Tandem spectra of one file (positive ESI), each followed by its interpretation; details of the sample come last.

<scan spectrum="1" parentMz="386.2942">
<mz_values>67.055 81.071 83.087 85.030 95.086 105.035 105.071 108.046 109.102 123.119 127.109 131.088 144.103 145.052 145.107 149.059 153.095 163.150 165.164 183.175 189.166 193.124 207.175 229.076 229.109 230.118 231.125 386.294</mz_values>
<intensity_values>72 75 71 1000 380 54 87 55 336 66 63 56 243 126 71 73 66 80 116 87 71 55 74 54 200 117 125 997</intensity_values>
<assignment>"C5H7+" "C6H9+" "C6H11+" "C4H5O2+" "C7H11+" "C7H5O+" "C8H9+" "C6H6NO+" "C8H13+" "C9H15+" "" "" "C7H14NO2+" "" "" "C9H9O2+" "" "C12H19+" "C12H21+" "C12H23O+" "C14H21+" "C12H17O2+" "C14H23O+" "" "C11H17O5+" "" "C11H19O5+" "C21H40NO5+ precursor"</assignment>
</scan>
A weak lead: CAR 14:1;O, C21H39NO5, [M+H]+. This scan alone may not settle the call. Estimated probability 0.69. It comes off at 323 s.

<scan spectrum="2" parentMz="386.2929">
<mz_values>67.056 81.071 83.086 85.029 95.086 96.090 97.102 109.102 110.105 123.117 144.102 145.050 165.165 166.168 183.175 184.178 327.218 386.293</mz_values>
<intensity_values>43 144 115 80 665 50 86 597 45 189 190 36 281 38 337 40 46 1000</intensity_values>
<assignment>"C5H7+" "C6H9+" "C6H11+" "C4H5O2+" "C7H11+" "" "C7H13+" "C8H13+" "" "C9H15+" "C7H14NO2+" "C6H9O4+" "C12H21+" "" "C12H23O+" "" "C18H31O5+ loss of C3H9N" "C21H40NO5+ precursor"</assignment>
</scan>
Ion C21H40NO5+, likely [M+H]+ of C21H39NO5; structure open. Estimated probability 0.85. It comes off at 328 s.

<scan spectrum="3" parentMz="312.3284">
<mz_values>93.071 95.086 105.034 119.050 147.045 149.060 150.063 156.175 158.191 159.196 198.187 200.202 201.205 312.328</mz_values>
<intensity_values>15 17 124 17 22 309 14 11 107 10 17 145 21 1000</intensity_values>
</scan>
Tentative composition C20H42NO+. The call may need more than this one scan. It comes off at 330 s.

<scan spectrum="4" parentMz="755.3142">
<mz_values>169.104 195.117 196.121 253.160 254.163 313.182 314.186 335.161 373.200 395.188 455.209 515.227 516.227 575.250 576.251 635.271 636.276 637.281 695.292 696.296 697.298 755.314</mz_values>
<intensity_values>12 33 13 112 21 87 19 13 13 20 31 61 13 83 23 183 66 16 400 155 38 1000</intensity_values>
<assignment>"" "C15H15+" "" "" "" "C20H25O3+" "" "" "" "" "" "" "" "" "" "" "" "" "" "" "" "C34H52NaO17+ precursor"</assignment>
</scan>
Tentative composition C34H52NaO17+. Estimated probability 0.67. It comes off at 330 s.

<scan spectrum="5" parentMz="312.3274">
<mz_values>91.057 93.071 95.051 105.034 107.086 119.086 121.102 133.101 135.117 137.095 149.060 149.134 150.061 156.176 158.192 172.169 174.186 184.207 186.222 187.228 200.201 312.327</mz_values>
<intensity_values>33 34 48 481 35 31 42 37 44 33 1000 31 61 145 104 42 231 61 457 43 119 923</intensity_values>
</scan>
Small ions: 174.186 C10H24NO+, 158.192 C10H24N+, 156.176 C10H22N+. No confident formula. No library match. It comes off at 332 s.

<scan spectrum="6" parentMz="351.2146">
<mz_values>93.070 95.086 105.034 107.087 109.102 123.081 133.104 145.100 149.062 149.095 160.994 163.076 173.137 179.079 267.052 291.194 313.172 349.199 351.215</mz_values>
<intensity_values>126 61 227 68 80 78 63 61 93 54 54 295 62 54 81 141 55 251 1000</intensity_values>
<assignment>"C7H9+" "C7H11+" "C7H5O+" "C8H11+" "C8H13+" "C8H11O+" "" "C11H13+" "" "C10H13O+" "" "C10H11O2+" "" "" "" "C18H27O3+ loss of C2H4O2" "" "" "C20H31O5+ precursor"</assignment>
</scan>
The ion is C20H31O5+. This scan alone may not settle the call. Estimated probability 0.95. It comes off at 333 s.

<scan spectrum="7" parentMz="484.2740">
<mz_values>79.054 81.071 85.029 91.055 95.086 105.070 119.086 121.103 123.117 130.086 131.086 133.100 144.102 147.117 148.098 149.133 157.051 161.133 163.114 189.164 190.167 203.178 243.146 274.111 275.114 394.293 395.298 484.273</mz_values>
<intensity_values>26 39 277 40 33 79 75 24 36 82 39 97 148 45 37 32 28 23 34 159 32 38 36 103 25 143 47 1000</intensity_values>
<assignment>"C6H7+" "C6H9+" "C4H5O2+" "C7H7+" "C7H11+" "C8H9+" "C9H11+" "C9H13+" "C9H15+" "" "C10H11+" "C10H13+" "" "C11H15+" "" "C11H17+" "C7H9O4+" "C12H17+" "" "C14H21+" "" "C15H23+" "" "C8H20NO9+" "" "" "" "C21H42NO11+ precursor"</assignment>
</scan>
Tentative composition C21H42NO11+. The call may need more than this one scan. Estimated probability 0.55. It comes off at 334 s.

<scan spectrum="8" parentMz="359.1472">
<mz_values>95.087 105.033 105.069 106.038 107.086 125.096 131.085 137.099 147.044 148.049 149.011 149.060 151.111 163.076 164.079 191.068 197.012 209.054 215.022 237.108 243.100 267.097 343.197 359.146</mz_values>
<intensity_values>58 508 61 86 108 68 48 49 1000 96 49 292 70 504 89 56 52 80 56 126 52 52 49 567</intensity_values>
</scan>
Small ions: 95.087 C7H11+. No confident formula. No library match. It comes off at 335 s.

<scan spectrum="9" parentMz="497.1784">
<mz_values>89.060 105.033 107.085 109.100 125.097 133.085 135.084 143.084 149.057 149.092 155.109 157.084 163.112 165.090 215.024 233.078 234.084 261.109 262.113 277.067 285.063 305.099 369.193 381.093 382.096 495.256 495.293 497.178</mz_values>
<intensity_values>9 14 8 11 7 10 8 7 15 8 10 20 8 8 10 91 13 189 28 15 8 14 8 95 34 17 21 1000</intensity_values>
<assignment>"C4H9O2+" "C7H5O+" "C8H11+" "" "" "C6H13O3+" "" "" "C7H10NaO2+" "" "" "C6H14NaO3+" "C11H15O+" "" "" "C11H14NaO4+" "" "C13H18NaO4+" "" "C12H14NaO6+" "C12H13O8+" "" "" "C19H18NaO7+" "" "" "" "C25H30NaO9+ precursor"</assignment>
</scan>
Ion C25H30NaO9+, likely [M+Na]+ of C25H30O9; structure open. Likely class: Benzene and substituted derivatives. Estimated probability 0.90. It comes off at 337 s.

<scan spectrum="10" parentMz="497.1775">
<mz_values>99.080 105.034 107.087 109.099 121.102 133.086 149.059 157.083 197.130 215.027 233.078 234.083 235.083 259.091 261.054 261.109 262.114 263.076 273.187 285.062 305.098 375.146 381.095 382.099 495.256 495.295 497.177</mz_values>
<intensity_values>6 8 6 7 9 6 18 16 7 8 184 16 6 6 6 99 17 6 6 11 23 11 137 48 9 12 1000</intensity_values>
<assignment>"" "C7H5O+" "" "" "C9H13+" "" "" "C6H14NaO3+" "" "" "C11H14NaO4+" "" "" "" "" "C13H18NaO4+" "" "" "" "C12H13O8+" "C14H18NaO6+" "" "C19H18NaO7+" "" "" "" "C25H30NaO9+ precursor"</assignment>
</scan>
Ion C25H30NaO9+, likely [M+Na]+ of C25H30O9; structure open. Likely class: Benzene and substituted derivatives. Estimated probability 0.90. It comes off at 340 s.

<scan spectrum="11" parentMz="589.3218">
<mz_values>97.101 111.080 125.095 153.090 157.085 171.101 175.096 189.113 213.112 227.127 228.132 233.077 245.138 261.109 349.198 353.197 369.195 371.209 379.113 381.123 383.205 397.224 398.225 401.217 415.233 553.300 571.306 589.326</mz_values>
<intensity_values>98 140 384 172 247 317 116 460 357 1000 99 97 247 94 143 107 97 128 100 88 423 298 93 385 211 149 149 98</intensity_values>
<assignment>"C7H13+" "C7H11O+" "C8H13O+" "C9H13O2+" "C8H13O3+" "C9H15O3+" "C8H15O4+" "C9H17O4+" "C11H17O4+" "C12H19O4+" "" "" "C12H21O5+" "" "C20H29O5+" "C19H29O6+" "C19H29O7+" "C19H31O7+" "" "" "C20H31O7+" "C21H33O7+" "" "C20H33O8+" "C21H35O8+" "C29H45O10+ loss of 2 H2O" "C29H47O11+ loss of H2O" "C29H49O12+ precursor"</assignment>
</scan>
Tentative composition C29H49O12+. It comes off at 340 s.

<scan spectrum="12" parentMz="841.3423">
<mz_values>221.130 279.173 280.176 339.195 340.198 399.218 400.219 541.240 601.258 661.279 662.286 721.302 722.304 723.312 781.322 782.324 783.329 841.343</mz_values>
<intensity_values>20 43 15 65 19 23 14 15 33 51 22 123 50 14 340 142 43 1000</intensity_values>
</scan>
Losses from the precursor: C2H4O2 to 781.322, C6H12O6 to 661.279. No confident formula. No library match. It comes off at 343 s.

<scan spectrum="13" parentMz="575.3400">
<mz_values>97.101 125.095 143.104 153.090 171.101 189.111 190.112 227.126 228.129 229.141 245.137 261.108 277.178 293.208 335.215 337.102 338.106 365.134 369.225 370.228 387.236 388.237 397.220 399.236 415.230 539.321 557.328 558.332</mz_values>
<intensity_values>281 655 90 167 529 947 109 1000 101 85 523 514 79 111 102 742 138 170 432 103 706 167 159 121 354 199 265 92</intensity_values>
<assignment>"C7H13+" "C8H13O+" "" "C9H13O2+" "C9H15O3+" "C9H17O4+" "" "C12H19O4+" "" "C12H21O4+" "C12H21O5+" "" "C17H25O3+" "" "" "" "" "" "C20H33O6+" "" "C20H35O7+" "" "C21H33O7+" "C21H35O7+" "C21H35O8+" "C29H47O9+ loss of 2 H2O" "C29H49O10+ loss of H2O" ""</assignment>
</scan>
Tentative composition C29H51O11+. It comes off at 344 s.

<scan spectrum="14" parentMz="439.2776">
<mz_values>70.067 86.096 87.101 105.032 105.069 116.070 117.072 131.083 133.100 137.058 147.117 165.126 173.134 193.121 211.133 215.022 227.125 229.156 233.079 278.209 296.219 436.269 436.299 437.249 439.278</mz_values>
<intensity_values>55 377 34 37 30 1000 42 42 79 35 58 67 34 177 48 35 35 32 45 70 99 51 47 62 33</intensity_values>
<assignment>"C4H8N+" "C5H12N+" "" "" "" "C5H10NO2+" "" "C5H11N2O2+" "C10H13+" "" "C11H15+" "C11H17O+" "" "C12H17O2+" "C12H19O3+" "" "" "" "" "" "C17H30NO3+" "" "" "" "C23H39N2O6+ precursor"</assignment>
</scan>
Tentative composition C23H39N2O6+. Estimated probability 0.86. It comes off at 344 s.
Structure candidates for C23H38N2O6 [M+H]+, most likely first: CCC(C)C(NC(=O)CC1CCC(=O)C1CCCCCO)C(=O)N1CCCC1C(=O)O (in silico), p=0.17; none of these, p=0.83

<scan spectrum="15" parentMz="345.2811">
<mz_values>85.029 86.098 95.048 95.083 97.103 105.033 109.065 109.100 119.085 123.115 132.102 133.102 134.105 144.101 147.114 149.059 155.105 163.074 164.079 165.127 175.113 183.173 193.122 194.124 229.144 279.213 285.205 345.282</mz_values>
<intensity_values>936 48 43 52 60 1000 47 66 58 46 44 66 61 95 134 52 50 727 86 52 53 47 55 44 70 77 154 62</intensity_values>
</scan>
Candidate ion formulas, none certain: C23H37O2+ (71% of fragment height); C20H41O2S+ (68% of fragment height). Assuming C23H37O2+: peaks explained: 279.213 C21H27+, 193.122 C12H17O2+, 183.173 C12H23O+, 175.113 C12H15O+, 165.127 C11H17O+, 163.074 C10H11O2+, 155.105 C9H15O2+, 149.059 C9H9O2+, 133.102 C10H13+, 119.085 C9H11+, 109.100 C8H13+, 109.065 C7H9O+, 105.033 C7H5O+, 97.103 C7H13+, 95.048 C6H7O+, 85.029 C4H5O2+. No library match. It comes off at 345 s.

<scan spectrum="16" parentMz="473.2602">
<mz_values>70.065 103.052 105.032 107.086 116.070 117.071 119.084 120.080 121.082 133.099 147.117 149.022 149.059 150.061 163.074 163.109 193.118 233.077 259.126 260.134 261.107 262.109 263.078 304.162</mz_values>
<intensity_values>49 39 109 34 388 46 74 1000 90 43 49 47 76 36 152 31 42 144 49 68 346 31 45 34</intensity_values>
<assignment>"C4H8N+" "" "C7H5O+" "" "C5H10NO2+" "" "C9H11+" "C8H10N+" "" "C5H13N2O2+" "C11H15+" "" "C9H9O2+" "" "C10H11O2+" "" "C7H17N2O4+" "C8H13N2O6+" "C18H15N2+" "" "C10H17N2O6+" "" "" ""</assignment>
</scan>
Tentative composition C26H37N2O6+. This scan alone may not settle the call. Estimated probability 0.70. It comes off at 348 s.

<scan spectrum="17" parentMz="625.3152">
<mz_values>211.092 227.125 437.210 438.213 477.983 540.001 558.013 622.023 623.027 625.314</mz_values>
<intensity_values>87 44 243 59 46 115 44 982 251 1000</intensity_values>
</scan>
Tentative composition C30H50NaO12+. This scan alone may not settle the call. Some main peaks are unassigned, so the spectrum may be mixed. It comes off at 350 s.

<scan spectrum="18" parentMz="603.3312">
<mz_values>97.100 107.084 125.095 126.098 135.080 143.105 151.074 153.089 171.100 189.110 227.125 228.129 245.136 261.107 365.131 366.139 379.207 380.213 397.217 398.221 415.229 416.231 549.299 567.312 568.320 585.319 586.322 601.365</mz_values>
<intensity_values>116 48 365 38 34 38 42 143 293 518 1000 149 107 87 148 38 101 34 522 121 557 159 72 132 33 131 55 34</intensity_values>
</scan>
Tentative composition C30H51O12+. This ion alone may not settle the call. Some main peaks are unassigned, so the spectrum may be mixed. It comes off at 350 s.

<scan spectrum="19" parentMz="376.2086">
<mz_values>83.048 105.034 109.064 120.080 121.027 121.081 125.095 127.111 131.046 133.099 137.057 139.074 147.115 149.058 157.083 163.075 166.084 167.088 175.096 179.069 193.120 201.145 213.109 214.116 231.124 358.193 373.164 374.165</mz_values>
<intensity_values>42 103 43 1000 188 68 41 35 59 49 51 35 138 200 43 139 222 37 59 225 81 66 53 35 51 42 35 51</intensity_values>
<assignment>"C5H7O+" "C7H5O+" "C7H9O+" "C8H10N+" "C7H5O2+" "" "C8H13O+" "" "" "" "" "" "C11H15+" "C9H9O2+" "" "C10H11O2+" "" "" "C8H15O4+" "C10H11O3+" "C12H17O2+" "" "" "" "C11H19O5+" "" "" ""</assignment>
</scan>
Ion C21H30NO5+, likely [M+H]+ of C21H29NO5; structure open. Likely class: Carboxylic acids and derivatives. Estimated probability 0.89. It comes off at 352 s.

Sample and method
Source: Homo sapiens
Acquired on: maXis
Preparation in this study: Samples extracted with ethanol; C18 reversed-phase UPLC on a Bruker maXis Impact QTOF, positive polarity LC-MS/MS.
Clinical group: healthy late preterm infant
Material: feces
Method: C18 RP-UPLC maXis Impact positive mode
